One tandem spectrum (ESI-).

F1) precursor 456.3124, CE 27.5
(52.0507,4)
(59.0139,100) (C2H3O2-)
(105.0301,4)
(129.1064,4)
(189.1089,5)
(359.8763,4)
(418.2879,5)
(456.3123,5) (C28H42NO4- (precursor))
Interpretation: Ion formula probably C28H42NO4-.

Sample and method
Source given for the study: Cercis glabra
Mass spectrometer: Q Exactive
Data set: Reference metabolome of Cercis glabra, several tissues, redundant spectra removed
